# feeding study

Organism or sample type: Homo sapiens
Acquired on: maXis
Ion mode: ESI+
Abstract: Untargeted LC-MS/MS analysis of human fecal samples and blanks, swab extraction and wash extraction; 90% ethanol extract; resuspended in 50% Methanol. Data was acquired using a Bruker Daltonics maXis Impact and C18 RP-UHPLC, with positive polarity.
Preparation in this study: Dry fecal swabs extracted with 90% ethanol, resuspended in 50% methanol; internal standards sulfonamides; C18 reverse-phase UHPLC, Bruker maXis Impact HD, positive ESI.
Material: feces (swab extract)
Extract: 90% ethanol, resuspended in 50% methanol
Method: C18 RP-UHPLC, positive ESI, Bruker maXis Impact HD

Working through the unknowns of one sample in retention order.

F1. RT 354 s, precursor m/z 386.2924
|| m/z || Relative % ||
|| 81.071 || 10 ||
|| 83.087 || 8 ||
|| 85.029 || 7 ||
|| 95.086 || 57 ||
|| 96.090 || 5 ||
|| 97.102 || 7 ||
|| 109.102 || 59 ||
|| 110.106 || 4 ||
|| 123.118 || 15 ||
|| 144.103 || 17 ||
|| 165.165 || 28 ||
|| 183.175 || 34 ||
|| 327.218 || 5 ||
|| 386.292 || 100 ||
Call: Likely formula C21H39NO5 ([M+H]+, ion C21H40NO5+). (p = 0.85).
Peak assignments: m/z 386.292 C21H40NO5+ precursor; m/z 327.218 C18H31O5+ (loss of C3H9N); m/z 183.175 C12H23O+; m/z 165.165 C12H21+; m/z 144.103 C7H14NO2+; m/z 123.118 C9H15+; m/z 109.102 C8H13+; m/z 97.102 C7H13+; m/z 95.086 C7H11+; m/z 85.029 C4H5O2+; m/z 83.087 C6H11+; m/z 81.071 C6H9+

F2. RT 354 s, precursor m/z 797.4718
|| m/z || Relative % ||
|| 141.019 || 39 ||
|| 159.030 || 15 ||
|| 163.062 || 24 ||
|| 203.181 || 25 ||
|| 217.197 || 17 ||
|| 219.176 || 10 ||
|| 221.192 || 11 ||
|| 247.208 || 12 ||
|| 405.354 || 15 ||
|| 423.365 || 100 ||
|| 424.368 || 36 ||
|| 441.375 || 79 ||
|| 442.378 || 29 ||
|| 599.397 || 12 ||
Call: [M+H]+ of C42H68O14; a weak lead is Soyasaponin III, CC1(C)CC(O)C2(C)CCC3(C)C(=CCC4C5(C)CCC(OC6OC(C(=O)O)C(O)C(O)C6OC6OC(CO)C(O)C(O)C6O)C(C)(CO)C5CCC43C)C2C1 or something close to it. Class: Prenol lipids. (p = 0.53).
Peak assignments: m/z 441.375 C30H49O2+; m/z 423.365 C30H47O+; m/z 405.354 C30H45+; m/z 247.208 C17H27O+; m/z 221.192 C15H25O+; m/z 219.176 C15H23O+; m/z 217.197 C16H25+; m/z 203.181 C15H23+; m/z 163.062 C6H11O5+; m/z 159.030 C6H7O5+; m/z 141.019 C6H5O4+
Ranked candidates for C42H68O14 [M+H]+: 43% Soyasaponin III, CC1(C)CC(O)C2(C)CCC3(C)C(=CCC4C5(C)CCC(OC6OC(C(=O)O)C(O)C(O)C6OC6OC(CO)C(O)C(O)C6O)C(C)(CO)C5CCC43C)C2C1; 7% CC1(C)CC2C3=CCC4C5(C)CCC(OC6OC(C(=O)O)C(O)C(O)C6OC6OC(CO)C(O)C(O)C6O)C(C)(CO)C5CCC4(C)C3(C)CCC2(C)CC1O; 50% other

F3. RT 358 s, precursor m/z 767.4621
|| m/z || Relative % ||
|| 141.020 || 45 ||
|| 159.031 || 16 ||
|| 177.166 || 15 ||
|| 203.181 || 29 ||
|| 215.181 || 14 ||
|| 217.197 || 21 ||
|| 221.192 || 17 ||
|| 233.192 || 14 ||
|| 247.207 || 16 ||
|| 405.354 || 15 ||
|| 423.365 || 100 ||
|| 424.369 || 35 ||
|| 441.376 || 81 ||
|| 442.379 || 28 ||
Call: [M+H]+ of C41H66O13; probably Soyasaponin IV, CC1(C)CC(O)C2(C)CCC3(C)C(=CCC4C5(C)CCC(OC6OC(C(=O)O)C(O)C(O)C6OC6OCC(O)C(O)C6O)C(C)(CO)C5CCC43C)C2C1 or a near isomer. (p = 0.85).
Peak assignments: m/z 441.376 C30H49O2+; m/z 423.365 C30H47O+; m/z 405.354 C30H45+; m/z 247.207 C17H27O+; m/z 233.192 C16H25O+; m/z 221.192 C15H25O+; m/z 217.197 C16H25+; m/z 215.181 C16H23+; m/z 203.181 C15H23+; m/z 177.166 C13H21+; m/z 141.020 C6H5O4+
Ranked candidates for C41H66O13 [M+H]+: 22% Soyasaponin IV, CC1(C)CC(O)C2(C)CCC3(C)C(=CCC4C5(C)CCC(OC6OC(C(=O)O)C(O)C(O)C6OC6OCC(O)C(O)C6O)C(C)(CO)C5CCC43C)C2C1; 5% CC1(C)CC(O)C2(C)CCC3(C)C(=CCC4C5(C)CCC(OC6OC(C(=O)O)C(O)C(O)C6OC6OC(CO)C(O)C6O)C(C)(CO)C5CCC43C)C2C1; 73% other

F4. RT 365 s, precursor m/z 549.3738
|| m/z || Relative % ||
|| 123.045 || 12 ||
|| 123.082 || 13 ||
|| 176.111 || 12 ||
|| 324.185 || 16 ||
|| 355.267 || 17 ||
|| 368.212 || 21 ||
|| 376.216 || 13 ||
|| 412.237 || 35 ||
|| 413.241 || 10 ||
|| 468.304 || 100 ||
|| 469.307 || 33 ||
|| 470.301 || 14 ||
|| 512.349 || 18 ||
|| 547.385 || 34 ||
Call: Unknown.

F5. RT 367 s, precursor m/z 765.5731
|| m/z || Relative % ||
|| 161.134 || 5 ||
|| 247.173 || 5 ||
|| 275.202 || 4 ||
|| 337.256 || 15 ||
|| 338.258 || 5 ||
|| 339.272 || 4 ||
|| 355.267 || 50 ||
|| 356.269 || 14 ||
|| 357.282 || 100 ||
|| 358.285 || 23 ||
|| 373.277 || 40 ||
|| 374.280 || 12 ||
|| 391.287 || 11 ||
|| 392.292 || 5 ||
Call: Tentative composition C48H77O7+. (p = 0.76).
Peak assignments: m/z 391.287 C24H39O4+; m/z 373.277 C24H37O3+; m/z 357.282 C24H37O2+; m/z 355.267 C24H35O2+; m/z 339.272 C24H35O+; m/z 337.256 C24H33O+; m/z 161.134 C12H17+

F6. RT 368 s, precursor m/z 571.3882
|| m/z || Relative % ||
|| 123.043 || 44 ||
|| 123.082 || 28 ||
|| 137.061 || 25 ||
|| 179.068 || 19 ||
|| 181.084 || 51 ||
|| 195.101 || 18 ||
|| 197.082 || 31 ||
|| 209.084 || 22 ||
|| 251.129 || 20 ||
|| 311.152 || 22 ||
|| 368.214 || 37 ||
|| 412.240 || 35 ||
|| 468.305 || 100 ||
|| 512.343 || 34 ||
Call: No annotation.

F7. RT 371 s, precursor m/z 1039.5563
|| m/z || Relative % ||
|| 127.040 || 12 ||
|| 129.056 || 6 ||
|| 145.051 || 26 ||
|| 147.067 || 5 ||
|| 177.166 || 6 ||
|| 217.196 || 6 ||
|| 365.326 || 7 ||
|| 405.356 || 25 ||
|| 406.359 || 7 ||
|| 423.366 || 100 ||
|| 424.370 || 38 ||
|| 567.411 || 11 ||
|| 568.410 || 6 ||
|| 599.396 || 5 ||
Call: [M+H]+ of C53H82O20; probably 3-Rha(1-2)Ara(1-2)GluA-22-DDMP Soyasaponenol B (NMR), CC1=C(O)C(=O)CC(OC2CC(C)(C)CC3C4=CCC5C6(C)CCC(OC7OC(C(=O)O)C(O)C(O)C7OC7OCC(O)C(O)C7OC7OC(C)C(O)C(O)C7O)C(C)(CO)C6CCC5(C)C4(C)CCC23C)O1 or a near isomer. Class: Organooxygen compounds. (p = 0.80).
Peak assignments: m/z 599.396 C36H55O7+; m/z 423.366 C30H47O+; m/z 217.196 C16H25+; m/z 177.166 C13H21+; m/z 147.067 C6H11O4+; m/z 145.051 C6H9O4+; m/z 129.056 C6H9O3+; m/z 127.040 C6H7O3+
Ranked candidates for C53H82O20 [M+H]+: 80% 3-Rha(1-2)Ara(1-2)GluA-22-DDMP Soyasaponenol B (NMR), CC1=C(O)C(=O)CC(OC2CC(C)(C)CC3C4=CCC5C6(C)CCC(OC7OC(C(=O)O)C(O)C(O)C7OC7OCC(O)C(O)C7OC7OC(C)C(O)C(O)C7O)C(C)(CO)C6CCC5(C)C4(C)CCC23C)O1; 20% other

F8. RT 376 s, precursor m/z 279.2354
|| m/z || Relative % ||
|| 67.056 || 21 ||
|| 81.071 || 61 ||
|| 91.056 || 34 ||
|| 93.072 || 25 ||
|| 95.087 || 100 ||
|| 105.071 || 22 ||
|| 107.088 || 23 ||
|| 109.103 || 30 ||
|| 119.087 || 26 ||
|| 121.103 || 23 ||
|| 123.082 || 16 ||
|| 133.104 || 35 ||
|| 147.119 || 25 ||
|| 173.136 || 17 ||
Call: Ion formula C18H31O2+; adduct and structure open. Class: Fatty Acyls. (p = 1.00).
Peak assignments: m/z 121.103 C9H13+; m/z 119.087 C9H11+; m/z 109.103 C8H13+; m/z 105.071 C8H9+; m/z 91.056 C7H7+; m/z 81.071 C6H9+

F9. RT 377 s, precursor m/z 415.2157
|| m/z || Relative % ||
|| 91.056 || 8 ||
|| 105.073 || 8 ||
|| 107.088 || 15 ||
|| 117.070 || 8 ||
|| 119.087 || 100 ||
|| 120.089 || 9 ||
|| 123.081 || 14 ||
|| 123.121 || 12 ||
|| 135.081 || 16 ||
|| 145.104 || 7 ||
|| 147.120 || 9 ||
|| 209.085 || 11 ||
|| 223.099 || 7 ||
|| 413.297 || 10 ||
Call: Tentative composition C24H31O6+. This scan alone may not settle the call. (p = 0.75).
Peak assignments: m/z 223.099 C12H15O4+; m/z 135.081 C9H11O+; m/z 119.087 C9H11+; m/z 117.070 C9H9+; m/z 91.056 C7H7+

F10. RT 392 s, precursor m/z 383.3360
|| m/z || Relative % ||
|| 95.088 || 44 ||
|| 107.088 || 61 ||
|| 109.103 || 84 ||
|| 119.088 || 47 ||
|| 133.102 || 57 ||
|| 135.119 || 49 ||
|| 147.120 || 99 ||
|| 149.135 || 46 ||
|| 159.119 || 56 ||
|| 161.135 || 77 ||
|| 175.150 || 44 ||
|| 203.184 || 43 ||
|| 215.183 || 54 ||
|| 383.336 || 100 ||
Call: Fragments with one fitting formula: 133.102 C10H13+.

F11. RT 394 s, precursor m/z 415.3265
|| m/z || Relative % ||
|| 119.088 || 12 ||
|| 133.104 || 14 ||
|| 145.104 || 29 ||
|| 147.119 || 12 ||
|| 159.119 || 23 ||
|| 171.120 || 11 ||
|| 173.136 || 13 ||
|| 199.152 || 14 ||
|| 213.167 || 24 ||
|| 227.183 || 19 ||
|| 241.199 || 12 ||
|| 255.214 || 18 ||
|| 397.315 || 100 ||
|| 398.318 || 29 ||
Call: Mass differences fit H2O to 397.315. Formula candidates: C24H47O3S+ 0.22.

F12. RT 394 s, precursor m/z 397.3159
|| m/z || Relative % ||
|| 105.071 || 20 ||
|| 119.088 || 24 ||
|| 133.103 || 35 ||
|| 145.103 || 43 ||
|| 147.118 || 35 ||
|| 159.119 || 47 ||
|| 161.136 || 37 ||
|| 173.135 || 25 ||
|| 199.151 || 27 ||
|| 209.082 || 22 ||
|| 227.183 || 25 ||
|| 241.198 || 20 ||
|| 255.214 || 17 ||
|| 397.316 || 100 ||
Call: Fragments with one fitting formula: 147.118 C11H15+, 133.103 C10H13+, 105.071 C8H9+.

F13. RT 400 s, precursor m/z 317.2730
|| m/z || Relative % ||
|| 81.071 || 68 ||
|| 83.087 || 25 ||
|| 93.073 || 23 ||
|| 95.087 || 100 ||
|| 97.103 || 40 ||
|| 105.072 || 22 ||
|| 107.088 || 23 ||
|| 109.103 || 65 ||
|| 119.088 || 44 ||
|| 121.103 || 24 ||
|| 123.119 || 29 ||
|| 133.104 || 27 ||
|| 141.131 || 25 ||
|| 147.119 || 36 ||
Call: Fragments with one fitting formula: 97.103 C7H13+, 95.087 C7H11+, 83.087 C6H11+, 81.071 C6H9+.

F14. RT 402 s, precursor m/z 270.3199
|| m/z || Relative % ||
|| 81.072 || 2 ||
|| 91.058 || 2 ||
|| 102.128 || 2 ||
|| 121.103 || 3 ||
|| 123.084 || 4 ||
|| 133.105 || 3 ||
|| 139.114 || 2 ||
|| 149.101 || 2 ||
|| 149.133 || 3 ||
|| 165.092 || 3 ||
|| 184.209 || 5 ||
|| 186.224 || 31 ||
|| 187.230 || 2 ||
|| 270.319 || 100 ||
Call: No annotation.

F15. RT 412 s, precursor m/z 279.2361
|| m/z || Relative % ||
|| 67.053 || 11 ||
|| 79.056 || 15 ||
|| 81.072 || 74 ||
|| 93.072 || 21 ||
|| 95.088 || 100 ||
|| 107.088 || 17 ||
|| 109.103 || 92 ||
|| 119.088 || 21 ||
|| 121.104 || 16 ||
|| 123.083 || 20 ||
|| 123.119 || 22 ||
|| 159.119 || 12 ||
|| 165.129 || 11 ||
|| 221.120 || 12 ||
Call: Fragments with one fitting formula: 165.129 C11H17O+.

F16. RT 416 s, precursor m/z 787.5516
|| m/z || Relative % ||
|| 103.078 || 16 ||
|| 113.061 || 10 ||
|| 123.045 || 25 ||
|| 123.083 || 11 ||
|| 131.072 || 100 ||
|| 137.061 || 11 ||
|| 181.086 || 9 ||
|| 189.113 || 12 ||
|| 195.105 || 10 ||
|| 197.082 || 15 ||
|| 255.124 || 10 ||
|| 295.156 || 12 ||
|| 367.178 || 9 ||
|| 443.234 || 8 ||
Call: Fragments with one fitting formula: 113.061 C6H9O2+.

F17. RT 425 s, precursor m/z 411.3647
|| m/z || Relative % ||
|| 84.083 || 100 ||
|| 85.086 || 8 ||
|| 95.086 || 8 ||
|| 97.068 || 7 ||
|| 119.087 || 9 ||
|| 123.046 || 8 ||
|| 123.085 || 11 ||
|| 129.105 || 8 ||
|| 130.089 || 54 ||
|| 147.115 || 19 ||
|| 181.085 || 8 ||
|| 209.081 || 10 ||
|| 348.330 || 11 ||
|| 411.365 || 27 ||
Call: Tentative composition C29H47O+. This scan alone may not settle the call. Some main peaks are unassigned, so the spectrum may be mixed.

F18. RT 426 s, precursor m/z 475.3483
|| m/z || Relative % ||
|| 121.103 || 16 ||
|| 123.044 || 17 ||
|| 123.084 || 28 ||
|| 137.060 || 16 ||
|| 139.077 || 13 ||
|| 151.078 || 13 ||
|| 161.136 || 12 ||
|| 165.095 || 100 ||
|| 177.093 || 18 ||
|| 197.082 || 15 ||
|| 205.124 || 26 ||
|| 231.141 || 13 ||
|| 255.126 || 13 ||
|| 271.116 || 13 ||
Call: Fragments with one fitting formula: 139.077 C8H11O2+, 121.103 C9H13+.

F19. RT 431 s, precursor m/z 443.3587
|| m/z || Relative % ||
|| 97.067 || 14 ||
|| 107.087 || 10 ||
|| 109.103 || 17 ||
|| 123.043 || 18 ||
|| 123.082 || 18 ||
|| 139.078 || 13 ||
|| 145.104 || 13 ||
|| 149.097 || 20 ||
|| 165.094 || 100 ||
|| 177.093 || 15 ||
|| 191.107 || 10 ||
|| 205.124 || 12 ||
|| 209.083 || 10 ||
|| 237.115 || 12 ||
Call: Fragments with one fitting formula: 107.087 C8H11+.

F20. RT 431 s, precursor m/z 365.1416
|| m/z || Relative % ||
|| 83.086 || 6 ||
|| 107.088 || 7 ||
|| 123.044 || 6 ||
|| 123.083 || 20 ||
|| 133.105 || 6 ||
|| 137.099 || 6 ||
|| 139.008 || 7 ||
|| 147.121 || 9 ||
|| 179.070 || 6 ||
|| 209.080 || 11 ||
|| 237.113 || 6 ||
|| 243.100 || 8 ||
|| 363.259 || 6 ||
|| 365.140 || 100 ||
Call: Fragments with one fitting formula: 83.086 C6H11+.

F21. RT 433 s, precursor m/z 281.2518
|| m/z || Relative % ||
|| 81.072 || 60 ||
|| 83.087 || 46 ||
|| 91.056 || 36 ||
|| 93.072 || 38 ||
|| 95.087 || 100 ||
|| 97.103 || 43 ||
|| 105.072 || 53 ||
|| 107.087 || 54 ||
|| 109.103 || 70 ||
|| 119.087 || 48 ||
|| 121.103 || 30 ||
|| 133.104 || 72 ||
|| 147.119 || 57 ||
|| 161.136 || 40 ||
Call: Fragments with one fitting formula: 107.087 C8H11+, 97.103 C7H13+.

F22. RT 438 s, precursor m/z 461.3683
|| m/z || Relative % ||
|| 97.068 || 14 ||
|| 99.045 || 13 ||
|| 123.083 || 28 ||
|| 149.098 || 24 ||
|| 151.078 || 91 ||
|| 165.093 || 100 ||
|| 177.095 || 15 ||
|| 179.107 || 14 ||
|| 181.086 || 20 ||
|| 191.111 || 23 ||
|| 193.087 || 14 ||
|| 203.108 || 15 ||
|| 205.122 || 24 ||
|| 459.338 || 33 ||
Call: Fragments with one fitting formula: 99.045 C5H7O2+.

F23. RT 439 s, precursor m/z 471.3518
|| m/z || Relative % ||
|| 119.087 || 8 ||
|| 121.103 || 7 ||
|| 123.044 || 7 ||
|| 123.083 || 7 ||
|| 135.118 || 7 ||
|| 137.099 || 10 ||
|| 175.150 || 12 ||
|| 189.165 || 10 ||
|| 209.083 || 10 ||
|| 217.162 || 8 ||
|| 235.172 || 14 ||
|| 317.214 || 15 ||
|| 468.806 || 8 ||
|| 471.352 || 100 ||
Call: Tentative composition C30H47O4+.

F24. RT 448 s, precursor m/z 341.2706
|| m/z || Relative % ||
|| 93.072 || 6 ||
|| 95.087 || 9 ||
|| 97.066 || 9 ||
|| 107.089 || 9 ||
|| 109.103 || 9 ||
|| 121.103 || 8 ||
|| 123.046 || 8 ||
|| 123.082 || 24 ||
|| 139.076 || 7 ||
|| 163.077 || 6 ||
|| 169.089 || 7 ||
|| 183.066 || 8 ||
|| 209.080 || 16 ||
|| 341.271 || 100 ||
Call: Tentative composition C20H37O4+. This scan alone may not settle the call.

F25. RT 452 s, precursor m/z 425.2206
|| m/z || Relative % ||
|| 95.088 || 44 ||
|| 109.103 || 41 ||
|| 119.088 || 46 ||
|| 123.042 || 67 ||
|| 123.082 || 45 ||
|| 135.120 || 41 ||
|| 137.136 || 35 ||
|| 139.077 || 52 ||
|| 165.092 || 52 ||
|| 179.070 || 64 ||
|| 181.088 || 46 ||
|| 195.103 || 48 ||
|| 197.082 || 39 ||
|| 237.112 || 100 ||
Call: Fragments with one fitting formula: 109.103 C8H13+.

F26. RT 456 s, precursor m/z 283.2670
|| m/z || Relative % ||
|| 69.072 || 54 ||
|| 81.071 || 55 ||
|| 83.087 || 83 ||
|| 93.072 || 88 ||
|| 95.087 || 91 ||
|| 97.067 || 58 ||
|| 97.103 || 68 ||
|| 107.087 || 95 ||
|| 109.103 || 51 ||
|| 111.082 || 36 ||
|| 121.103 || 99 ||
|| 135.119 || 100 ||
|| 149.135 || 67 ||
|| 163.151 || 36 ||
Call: Fragments with one fitting formula: 111.082 C7H11O+, 95.087 C7H11+, 83.087 C6H11+, 81.071 C6H9+.

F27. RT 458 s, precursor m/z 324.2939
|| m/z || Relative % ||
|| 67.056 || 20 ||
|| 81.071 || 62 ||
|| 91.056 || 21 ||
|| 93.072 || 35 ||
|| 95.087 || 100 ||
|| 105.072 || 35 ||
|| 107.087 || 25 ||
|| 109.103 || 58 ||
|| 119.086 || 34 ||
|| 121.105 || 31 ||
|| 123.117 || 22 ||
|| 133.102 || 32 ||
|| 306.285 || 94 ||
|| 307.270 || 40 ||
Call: Tentative composition C20H38NO2+.

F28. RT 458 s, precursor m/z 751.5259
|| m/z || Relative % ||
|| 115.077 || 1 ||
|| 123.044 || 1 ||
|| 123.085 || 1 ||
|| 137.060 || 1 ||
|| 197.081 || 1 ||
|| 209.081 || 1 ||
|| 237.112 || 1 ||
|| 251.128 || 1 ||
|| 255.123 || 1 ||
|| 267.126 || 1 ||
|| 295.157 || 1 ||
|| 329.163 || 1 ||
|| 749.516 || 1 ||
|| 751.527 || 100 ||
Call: Tentative composition C37H76NaO13+. Another ion of the same compound would help confirm this. (p = 0.61).
Peak assignments: m/z 751.527 C37H76NaO13+ precursor; m/z 329.163 C16H25O7+; m/z 295.157 C16H23O5+; m/z 267.126 C14H19O5+; m/z 197.081 C10H13O4+; m/z 123.044 C7H7O2+; m/z 115.077 C6H11O2+

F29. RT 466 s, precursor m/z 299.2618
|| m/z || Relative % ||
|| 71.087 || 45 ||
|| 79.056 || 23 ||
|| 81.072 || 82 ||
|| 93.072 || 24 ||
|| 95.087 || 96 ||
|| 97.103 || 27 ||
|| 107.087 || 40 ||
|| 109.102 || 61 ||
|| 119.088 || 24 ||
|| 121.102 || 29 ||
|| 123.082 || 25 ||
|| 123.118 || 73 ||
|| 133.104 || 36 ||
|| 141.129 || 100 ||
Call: Ion formula C18H35O3+; adduct and structure open. Class: Fatty Acyls. (p = 1.00).
Peak assignments: m/z 123.118 C9H15+; m/z 121.102 C9H13+; m/z 109.102 C8H13+; m/z 107.087 C8H11+; m/z 97.103 C7H13+; m/z 95.087 C7H11+; m/z 71.087 C5H11+
